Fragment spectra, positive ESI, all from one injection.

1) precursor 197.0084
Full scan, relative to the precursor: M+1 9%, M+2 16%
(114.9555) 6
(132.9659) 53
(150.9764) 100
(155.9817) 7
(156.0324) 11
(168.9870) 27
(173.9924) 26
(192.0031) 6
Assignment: Likely inorganic or metal-containing ion. It comes off at 11.0 min. Collision energy 35.

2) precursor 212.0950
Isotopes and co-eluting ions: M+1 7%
(58.0659) 1 C3H8N+ (loss of C4H10O4S)
(59.0499) 1 C3H7O+ (loss of C4H11NO3S)
(72.0814) 5 C4H10N+ (loss of C3H8O4S)
(90.0918) 11 C4H12NO+ (loss of C3H6O3S)
(123.0112) 8 C3H7O3S+ (loss of C4H11NO)
(141.0215) 1 C3H9O4S+ (loss of C4H9N)
(168.0688) 4 C5H14NO3S+ (loss of C2H4O)
(212.0949) 100 precursor
Assignment: The ion is C7H18NO4S+. Class: Organic sulfonic acids and derivatives. It comes off at 11.1 min. Collision energy 35.
Possible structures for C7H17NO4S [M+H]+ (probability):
- C[N+](C)(CCO)CCCS(=O)(=O)[O-] 0.30
- something else 0.70

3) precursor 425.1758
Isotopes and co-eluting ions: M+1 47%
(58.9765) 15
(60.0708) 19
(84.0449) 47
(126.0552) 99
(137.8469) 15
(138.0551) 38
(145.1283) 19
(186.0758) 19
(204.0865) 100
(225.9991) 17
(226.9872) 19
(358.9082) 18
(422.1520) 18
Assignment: By mass alone: 138.0551 C7H8NO2+, 126.0552 C6H8NO2+, 84.0449 C4H6NO+. Commonly read as 84.0449 (glutamate or glutamine fragment), though other structures fit. No formula scored well. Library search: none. It comes off at 11.1 min. Collision energy 35.

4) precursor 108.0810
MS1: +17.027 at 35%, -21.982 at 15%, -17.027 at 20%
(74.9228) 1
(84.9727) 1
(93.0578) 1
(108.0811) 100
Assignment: Ion formula probably C7H10N+. A better scan would help confirm this. It comes off at 11.1 min. Collision energy 35.

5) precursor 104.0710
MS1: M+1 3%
(57.0343) 21 C3H5O+ (loss of CH5NO)
(58.0659) 31 C3H8N+ (loss of CH2O2)
(60.0816) 9 C3H10N+ (loss of CO2)
(62.9298) 8
(72.0452) 6 C3H6NO+ (loss of CH4O)
(84.0013) 4
(86.0606) 100 C4H8NO+ (loss of H2O)
(104.0710) 99 precursor
Assignment: Likely 3-aminoisobutanoic acid, CC(CN)C(=O)O (C4H9NO2, [M+H]+). It comes off at 11.2 min. Collision energy 35.
Possible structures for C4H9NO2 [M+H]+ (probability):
- 3-aminoisobutanoic acid, CC(CN)C(=O)O 0.79
- something else 0.21

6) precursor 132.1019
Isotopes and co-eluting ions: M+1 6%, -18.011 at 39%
(58.0659) 4 C3H8N+ (loss of C3H6O2)
(72.0813) 4 C4H10N+ (loss of C2H4O2)
(86.0969) 9 C5H12N+ (loss of CH2O2)
(86.9149) 2
(88.0761) 6 C4H10NO+ (loss of C2H4O)
(90.0553) 3 C3H8NO2+ (loss of C3H6)
(106.1237) 2
(132.1020) 100 precursor
Assignment: Ion C6H14NO2+, likely [M+H]+ of C6H13NO2; structure open. It comes off at 11.2 min. Collision energy 35.
Possible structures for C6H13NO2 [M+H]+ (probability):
- 2-(propylamino)propanoic acid, CCCNC(C)C(=O)O 0.21
- something else 0.79

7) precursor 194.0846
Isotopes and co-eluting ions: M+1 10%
(58.0659) 7 C3H8N+ (loss of C4H8O3S)
(59.0499) 3 C3H7O+ (loss of C4H9NO2S)
(71.0737) 7
(72.0815) 60 C4H10N+ (loss of C3H6O3S)
(123.0113) 20 C3H7O3S+ (loss of C4H9N)
(135.0442) 32
(141.0215) 4
(147.0805) 5
(171.0616) 3
(194.0846) 100 precursor
Assignment: Ion formula probably C7H16NO3S+. It comes off at 11.2 min. Collision energy 35.

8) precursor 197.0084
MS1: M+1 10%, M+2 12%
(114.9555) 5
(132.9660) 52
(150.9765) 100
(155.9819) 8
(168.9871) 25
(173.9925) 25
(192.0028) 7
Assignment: Likely inorganic or metal-containing ion. It comes off at 11.2 min. Collision energy 35.

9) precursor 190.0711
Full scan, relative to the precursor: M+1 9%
(84.0450) 38 C4H6NO+ (loss of C3H6O4)
(98.0605) 19 C5H8NO+ (loss of C2H4O4)
(102.0553) 19 C4H8NO2+ (loss of C3H4O3)
(116.0709) 47 C5H10NO2+ (loss of C2H2O3)
(130.0500) 100 C5H8NO3+ (loss of C2H4O2)
(144.0655) 5 C6H10NO3+ (loss of CH2O2)
(148.0605) 18 C5H10NO4+ (loss of C2H2O)
(172.0607) 4 C7H10NO4+ (loss of H2O)
Assignment: Tentatively N-acetyl-dl-glutamic acid, CC(=O)NC(CCC(=O)O)C(=O)O or a related isomer (C7H11NO5, [M+H]+). It comes off at 11.3 min. Collision energy 35.
Possible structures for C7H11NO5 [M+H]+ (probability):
- N-acetyl-dl-glutamic acid, CC(=O)NC(CCC(=O)O)C(=O)O 0.36
- something else 0.64

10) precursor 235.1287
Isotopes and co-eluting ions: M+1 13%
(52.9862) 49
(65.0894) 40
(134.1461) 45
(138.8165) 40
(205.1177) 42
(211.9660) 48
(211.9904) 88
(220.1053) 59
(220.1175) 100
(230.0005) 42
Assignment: The ion is C9H19N2O5+. A better scan would help confirm this. It comes off at 11.3 min. Collision energy 35.

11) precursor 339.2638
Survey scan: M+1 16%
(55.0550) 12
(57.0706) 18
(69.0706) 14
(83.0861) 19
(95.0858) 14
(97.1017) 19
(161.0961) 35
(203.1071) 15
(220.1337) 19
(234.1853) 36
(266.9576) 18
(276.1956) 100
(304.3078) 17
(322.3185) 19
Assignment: By mass alone: 97.1017 C7H13+, 95.0858 C7H11+, 83.0861 C6H11+. No formula scored well. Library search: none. It comes off at 11.3 min. Collision energy 35.

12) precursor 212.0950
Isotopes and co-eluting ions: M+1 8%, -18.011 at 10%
(58.0659) 1 C3H8N+ (loss of C4H10O4S)
(59.0500) 1 C3H7O+ (loss of C4H11NO3S)
(72.0815) 5 C4H10N+ (loss of C3H8O4S)
(90.0919) 10 C4H12NO+ (loss of C3H6O3S)
(123.0112) 8 C3H7O3S+ (loss of C4H11NO)
(168.0690) 4 C5H14NO3S+ (loss of C2H4O)
(212.0951) 100 precursor
Assignment: The ion is C7H18NO4S+. Class: Organic sulfonic acids and derivatives. It comes off at 11.3 min. Collision energy 35.
Possible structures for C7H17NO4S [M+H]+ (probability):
- C[N+](C)(CCO)CCCS(=O)(=O)[O-] 0.30
- something else 0.70

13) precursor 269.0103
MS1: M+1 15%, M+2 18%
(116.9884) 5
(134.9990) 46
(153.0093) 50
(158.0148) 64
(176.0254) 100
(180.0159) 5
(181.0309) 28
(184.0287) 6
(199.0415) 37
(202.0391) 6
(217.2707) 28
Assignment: Likely metal adduct ion. It comes off at 11.3 min. Collision energy 35.

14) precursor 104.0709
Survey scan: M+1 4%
(57.0343) 24 C3H5O+ (loss of CH5NO)
(58.0659) 38 C3H8N+ (loss of CH2O2)
(60.0815) 4 C3H10N+ (loss of CO2)
(62.9298) 9
(64.9788) 4
(68.9114) 4
(72.0450) 6 C3H6NO+ (loss of CH4O)
(79.9290) 4
(86.0606) 86 C4H8NO+ (loss of H2O)
(104.0710) 100 precursor
Assignment: Likely 3-aminoisobutanoic acid, CC(CN)C(=O)O (C4H9NO2, [M+H]+). It comes off at 11.4 min. Collision energy 35.
Possible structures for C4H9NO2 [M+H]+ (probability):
- 3-aminoisobutanoic acid, CC(CN)C(=O)O 0.78
- something else 0.22

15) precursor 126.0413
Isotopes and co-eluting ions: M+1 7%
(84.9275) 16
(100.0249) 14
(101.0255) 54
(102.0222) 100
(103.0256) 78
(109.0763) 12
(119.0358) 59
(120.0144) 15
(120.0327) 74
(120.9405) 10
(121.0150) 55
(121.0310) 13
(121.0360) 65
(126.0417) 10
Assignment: No formula scored well. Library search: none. It comes off at 11.4 min. Collision energy 35.

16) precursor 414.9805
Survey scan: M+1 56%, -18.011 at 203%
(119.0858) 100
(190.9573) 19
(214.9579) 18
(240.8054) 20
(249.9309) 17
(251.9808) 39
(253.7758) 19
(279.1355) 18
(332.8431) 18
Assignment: Likely inorganic or metal-containing ion. It comes off at 11.4 min. Collision energy 35.

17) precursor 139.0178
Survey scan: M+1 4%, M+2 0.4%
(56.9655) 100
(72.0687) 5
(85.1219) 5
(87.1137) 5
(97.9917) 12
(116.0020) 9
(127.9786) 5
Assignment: Reads as calcium adduct ion (CaC4H7N2O+). A better scan would help confirm this. It comes off at 11.4 min. Collision energy 35.

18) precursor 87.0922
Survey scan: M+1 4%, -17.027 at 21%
(70.0658) 100 C4H8N+ (loss of NH3)
(87.0922) 21 precursor
Assignment: Ion C4H11N2+, likely [M+H]+ of C4H10N2; structure open. It comes off at 11.4 min. Collision energy 35.
Possible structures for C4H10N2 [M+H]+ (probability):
- 2-methylprop-1-ene-1,1-diamine, CC(C)=C(N)N 0.11
- 1-imino-2-methylpropan-2-amine, CC(C)(N)C=N 0.04
- but-3-ene-1,1-diamine, C=CCC(N)N 0.04
- 2-(methylideneamino)propan-2-amine, C=NC(C)(C)N 0.04
- pyrrolidin-3-amine, NC1CCNC1 0.03
- something else 0.74

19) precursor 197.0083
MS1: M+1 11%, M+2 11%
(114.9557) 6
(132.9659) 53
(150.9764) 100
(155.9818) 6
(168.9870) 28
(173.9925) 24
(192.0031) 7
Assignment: Likely inorganic or metal-containing ion. It comes off at 11.4 min. Collision energy 35.

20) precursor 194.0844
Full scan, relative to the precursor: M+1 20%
(58.0659) 9 C3H8N+ (loss of C4H8O3S)
(71.0736) 6
(72.0815) 69 C4H10N+ (loss of C3H6O3S)
(123.0112) 20 C3H7O3S+ (loss of C4H9N)
(135.0441) 30
(141.0214) 4
(147.0806) 5
(171.0613) 3
(194.0846) 100 precursor
Assignment: Ion formula probably C7H16NO3S+. It comes off at 11.4 min. Collision energy 35.

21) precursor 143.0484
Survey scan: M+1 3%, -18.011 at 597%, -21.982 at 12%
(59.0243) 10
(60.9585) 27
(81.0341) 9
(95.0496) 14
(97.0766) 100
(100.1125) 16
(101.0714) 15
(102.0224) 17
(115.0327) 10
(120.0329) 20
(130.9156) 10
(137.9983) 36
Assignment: Ion formula probably C2H11N2O3S+. This ion alone may not settle the call. It comes off at 11.4 min. Collision energy 35.

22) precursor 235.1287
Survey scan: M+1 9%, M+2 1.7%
(68.9877) 11
(74.9576) 12
(84.0450) 14 C4H6NO+ (loss of C5H13NO4)
(130.0500) 100 C5H8NO3+ (loss of C4H11NO2)
(151.0634) 13 C8H9NO2+•
(172.0606) 49 C7H10NO4+ (loss of C2H9NO)
(190.0710) 61 C7H12NO5+ (loss of C2H7N)
(211.9650) 18
Assignment: Likely 2-(butanoylamino)pentanedioic acid, CCCC(=O)NC(CCC(=O)O)C(=O)O (C9H15NO5, [M+NH4]+). Class: Carboxylic acids and derivatives. It comes off at 11.5 min. Collision energy 35.
Possible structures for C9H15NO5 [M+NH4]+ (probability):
- 2-(butanoylamino)pentanedioic acid, CCCC(=O)NC(CCC(=O)O)C(=O)O 0.73
- something else 0.27

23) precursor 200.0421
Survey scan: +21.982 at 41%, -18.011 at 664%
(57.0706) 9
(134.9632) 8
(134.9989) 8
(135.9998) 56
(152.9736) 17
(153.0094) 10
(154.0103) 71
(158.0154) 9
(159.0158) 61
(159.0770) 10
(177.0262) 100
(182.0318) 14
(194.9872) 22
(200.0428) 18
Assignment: Precursor loses H2O to 182.0318. No formula scored well. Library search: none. It comes off at 11.5 min. Collision energy 35.

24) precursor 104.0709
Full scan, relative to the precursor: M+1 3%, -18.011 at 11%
(54.0278) 4
(57.0343) 19 C3H5O+ (loss of CH5NO)
(58.0659) 41 C3H8N+ (loss of CH2O2)
(60.0815) 6 C3H10N+ (loss of CO2)
(62.9298) 6
(72.0452) 6 C3H6NO+ (loss of CH4O)
(86.0606) 76 C4H8NO+ (loss of H2O)
(99.1062) 4
(104.0711) 100 precursor
Assignment: Likely 3-aminoisobutanoic acid, CC(CN)C(=O)O (C4H9NO2, [M+H]+). It comes off at 11.5 min. Collision energy 35.
Possible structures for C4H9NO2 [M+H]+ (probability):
- 3-aminoisobutanoic acid, CC(CN)C(=O)O 0.78
- something else 0.22

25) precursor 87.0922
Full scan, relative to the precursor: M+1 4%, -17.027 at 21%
(70.0659) 100 C4H8N+ (loss of NH3)
(87.0923) 20 precursor
Assignment: Ion C4H11N2+, likely [M+H]+ of C4H10N2; structure open. It comes off at 11.6 min. Collision energy 35.
Possible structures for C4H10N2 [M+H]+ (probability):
- 2-methylprop-1-ene-1,1-diamine, CC(C)=C(N)N 0.11
- 1-imino-2-methylpropan-2-amine, CC(C)(N)C=N 0.04
- but-3-ene-1,1-diamine, C=CCC(N)N 0.04
- 2-(methylideneamino)propan-2-amine, C=NC(C)(C)N 0.04
- pyrrolidin-3-amine, NC1CCNC1 0.03
- something else 0.74

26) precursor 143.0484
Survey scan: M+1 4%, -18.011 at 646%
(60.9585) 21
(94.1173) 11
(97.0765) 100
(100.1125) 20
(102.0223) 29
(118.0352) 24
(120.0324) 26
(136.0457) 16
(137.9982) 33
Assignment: The ion is C2H11N2O3S+. This ion alone may not settle the call. It comes off at 11.6 min. Collision energy 35.

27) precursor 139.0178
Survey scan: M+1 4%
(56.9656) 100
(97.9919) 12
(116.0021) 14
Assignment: Likely inorganic or metal-containing ion. A better scan would help confirm this. It comes off at 11.6 min. Collision energy 35.

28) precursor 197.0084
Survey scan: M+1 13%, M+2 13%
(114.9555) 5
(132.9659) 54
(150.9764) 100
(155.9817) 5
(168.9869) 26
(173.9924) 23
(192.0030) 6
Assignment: Likely inorganic or metal-containing ion. It comes off at 11.6 min. Collision energy 35.

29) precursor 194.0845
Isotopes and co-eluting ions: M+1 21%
(58.0659) 9 C3H8N+ (loss of C4H8O3S)
(59.0499) 3 C3H7O+ (loss of C4H9NO2S)
(71.0736) 6
(72.0815) 64 C4H10N+ (loss of C3H6O3S)
(123.0112) 22 C3H7O3S+ (loss of C4H9N)
(135.0441) 31
(141.0216) 3
(147.0805) 4
(171.0615) 3
(194.0847) 100 precursor
Assignment: Ion formula probably C7H16NO3S+. It comes off at 11.6 min. Collision energy 35.

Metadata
Instrument: Q Exactive
Material: standard mix of compounds in water
Run type: standard
Method: HILIC positive mode DDA
This injection: sample source: Standards; chromatography: HILIC; SeQuant ZIC- pHILIC (150 x 2.1mm,5um)
Project: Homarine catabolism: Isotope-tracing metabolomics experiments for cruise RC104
